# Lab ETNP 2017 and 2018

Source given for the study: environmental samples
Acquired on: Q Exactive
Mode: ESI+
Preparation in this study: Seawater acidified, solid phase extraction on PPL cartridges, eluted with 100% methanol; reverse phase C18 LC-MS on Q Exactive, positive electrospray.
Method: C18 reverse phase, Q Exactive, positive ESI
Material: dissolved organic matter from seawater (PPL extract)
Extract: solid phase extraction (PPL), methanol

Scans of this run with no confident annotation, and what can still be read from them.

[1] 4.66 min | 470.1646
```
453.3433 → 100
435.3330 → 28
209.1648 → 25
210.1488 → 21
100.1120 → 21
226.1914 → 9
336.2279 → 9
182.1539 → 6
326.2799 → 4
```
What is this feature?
Tentative composition C21H28NO11+. A better scan would help confirm this. Some main peaks are unassigned, so the spectrum may be mixed.

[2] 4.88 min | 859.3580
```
144.0656 → 100 C6H10NO3+
182.0813 → 64 C9H12NO3+
269.1131 → 38 C12H17N2O5+
150.0551 → 37 C8H8NO2+
255.0976 → 31 C11H15N2O5+
84.0446 → 26 C4H6NO+
210.0763 → 25 C10H12NO4+
122.0601 → 22 C7H8NO+
227.1029 → 15 C10H15N2O4+
270.0970 → 13 C12H16NO6+
161.0923 → 11 C6H13N2O3+
209.0924 → 10 C10H13N2O3+
287.1234 → 9 C12H19N2O6+
195.0765 → 8 C9H11N2O3+
353.1353 → 7
430.1823 → 6 C18H28N3O9+
827.3323 → 5 C35H51N6O17+ (loss of CH4O)
304.1498 → 5 C12H22N3O6+
767.3141 → 4
242.1022 → 4 C11H16NO5+
237.0877 → 4
116.0708 → 4 C5H10NO2+
```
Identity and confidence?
Tentative composition C36H55N6O18+. Estimated probability 0.65.

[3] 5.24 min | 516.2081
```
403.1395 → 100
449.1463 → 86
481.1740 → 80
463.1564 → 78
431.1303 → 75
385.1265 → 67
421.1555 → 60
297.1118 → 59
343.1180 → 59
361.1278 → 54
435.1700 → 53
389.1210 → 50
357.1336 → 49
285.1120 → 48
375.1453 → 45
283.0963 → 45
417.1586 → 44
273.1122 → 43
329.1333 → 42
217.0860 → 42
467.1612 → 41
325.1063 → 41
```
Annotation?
Ion C23H34NO12+, likely [M+NH4]+ of C23H30O12; structure open.

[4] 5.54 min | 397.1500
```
333.2699 → 100
114.0915 → 87
273.1123 → 60 C16H17O4+
276.7277 → 59
319.1177 → 57 C17H19O6+ (loss of C2H6O3)
259.0965 → 48 C15H15O4+
231.1016 → 45 C14H15O3+
213.0918 → 43 C14H13O2+
301.1073 → 43 C17H17O5+ (loss of C2H8O4)
347.1131 → 43 C18H19O7+ (loss of CH6O2)
217.0865 → 41 C13H13O3+
220.1858 → 40
287.1278 → 40 C17H19O4+
301.1432 → 40 C18H21O4+ (loss of CH4O5)
245.1169 → 38 C15H17O3+
215.1071 → 38 C14H15O2+
227.1075 → 37 C15H15O2+
268.2140 → 37
241.0861 → 37
333.7715 → 36
291.1232 → 33 C16H19O5+
333.1338 → 33 C18H21O6+ (loss of CH2O2 + H2O)
```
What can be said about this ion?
Ion C19H25O9+, likely [M+H]+ of C19H24O9; structure open. A better scan would help confirm this. Estimated probability 0.90.

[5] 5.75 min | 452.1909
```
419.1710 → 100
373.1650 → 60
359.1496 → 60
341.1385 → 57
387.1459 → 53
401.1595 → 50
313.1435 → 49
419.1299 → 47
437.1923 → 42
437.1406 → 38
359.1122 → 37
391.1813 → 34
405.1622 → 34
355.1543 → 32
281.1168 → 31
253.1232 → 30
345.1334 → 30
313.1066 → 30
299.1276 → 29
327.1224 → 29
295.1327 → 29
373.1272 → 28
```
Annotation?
Likely metal adduct ion. Estimated probability 0.72.

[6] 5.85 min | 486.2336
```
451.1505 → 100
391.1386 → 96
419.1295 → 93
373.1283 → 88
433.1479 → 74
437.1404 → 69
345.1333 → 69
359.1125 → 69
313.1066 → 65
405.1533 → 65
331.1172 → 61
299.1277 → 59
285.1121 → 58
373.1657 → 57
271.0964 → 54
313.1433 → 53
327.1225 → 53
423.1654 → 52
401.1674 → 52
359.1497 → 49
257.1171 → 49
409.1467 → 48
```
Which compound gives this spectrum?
Likely calcium adduct ion: CaC18H39N4O7Na+. Estimated probability 0.67.

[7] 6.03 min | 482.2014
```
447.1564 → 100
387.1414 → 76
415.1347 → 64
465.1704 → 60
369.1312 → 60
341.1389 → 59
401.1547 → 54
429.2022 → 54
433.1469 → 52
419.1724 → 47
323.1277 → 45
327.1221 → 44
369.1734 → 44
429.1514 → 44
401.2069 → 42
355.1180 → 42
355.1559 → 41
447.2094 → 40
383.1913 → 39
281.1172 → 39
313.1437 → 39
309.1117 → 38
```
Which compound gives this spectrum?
The ion is C23H32NO10+.

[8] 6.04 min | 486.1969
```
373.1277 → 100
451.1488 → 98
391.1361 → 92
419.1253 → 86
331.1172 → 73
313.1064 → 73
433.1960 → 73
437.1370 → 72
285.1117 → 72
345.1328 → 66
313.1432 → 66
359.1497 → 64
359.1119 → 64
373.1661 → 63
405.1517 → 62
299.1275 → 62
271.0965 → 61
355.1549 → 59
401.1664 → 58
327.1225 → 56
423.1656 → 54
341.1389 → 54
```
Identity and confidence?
The ion is C22H32NO11+.
